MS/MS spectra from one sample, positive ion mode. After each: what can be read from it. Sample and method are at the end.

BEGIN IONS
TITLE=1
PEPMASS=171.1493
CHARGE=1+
55.0550 8 C4H7+
72.0450 78 C3H6NO+ (loss of C6H13N)
83.0861 29 C6H11+ (loss of C3H8N2O)
89.0715 100 C3H9N2O+ (loss of C6H10)
89.9405 10
107.9508 9
125.9612 7
128.0621 5
130.9664 11
143.0853 13
148.9771 30
156.0936 20
171.1492 90 precursor
END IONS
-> Tentatively 3-Cyclohexyl-1,1-dimethylurea, CN(C)C(=O)NC1CCCCC1 (C9H18N2O, [M+H]+). Estimated probability 0.55. Retention 6.9 min.
Candidates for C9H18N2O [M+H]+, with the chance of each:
3-Cyclohexyl-1,1-dimethylurea, CN(C)C(=O)NC1CCCCC1: 0.55
other: 0.45

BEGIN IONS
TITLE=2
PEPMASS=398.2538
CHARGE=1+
57.0704 12 C4H9+
74.0970 100 C4H12N+
213.1263 3
217.1758 19
317.1749 3
335.1851 7
398.2534 7 precursor
END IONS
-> Tentative composition C21H36NO6+. A better scan would help confirm this. Estimated probability 0.81. Retention 6.7 min.

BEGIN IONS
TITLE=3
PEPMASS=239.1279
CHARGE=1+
57.0342 5 C3H5O+
59.0499 99 C3H7O+
69.0340 5 C4H5O+
81.0705 7 C6H9+
89.0603 10 C4H9O2+
95.0498 6 C6H7O+
105.0339 100 C7H5O+
105.0703 7 C8H9+
107.0859 7 C8H11+
119.0859 6 C9H11+
123.0806 8 C8H11O+
133.1014 9 C10H13+
137.0599 7 C8H9O2+
147.0802 6 C10H11O+ (loss of C3H8O3)
151.1114 5 C10H15O+ (loss of C3H4O3)
163.0757 57 C10H11O2+ (loss of C3H8O2)
169.1019 5
179.0702 6 C10H11O3+ (loss of C3H8O)
179.1066 10 C11H15O2+ (loss of C2H4O2)
183.0805 5
183.1168 10
193.1014 8
193.1221 8 C12H17O2+ (loss of CH2O2)
196.0894 5
197.1329 6
211.1115 9
211.1476 5
221.1158 7
END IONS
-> C13H19O4+; most likely C13H18O4 as [M+H]+. No structure assigned. Estimated probability 0.89. Retention 6.7 min.
Candidates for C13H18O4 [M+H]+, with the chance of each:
2-[2-(2-methoxyethoxy)ethoxy]-1-phenylethanone, COCCOCCOCC(=O)c1ccccc1: 0.14
1-(2-hydroxypropoxy)propan-2-yl benzoate, CC(O)COCC(C)OC(=O)c1ccccc1: 0.09
other: 0.77

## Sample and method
Mass spectrometer: Q Exactive HF
Sample: method: LC-MS/MS positive mode, Q Exactive HF; run type: blank
Study: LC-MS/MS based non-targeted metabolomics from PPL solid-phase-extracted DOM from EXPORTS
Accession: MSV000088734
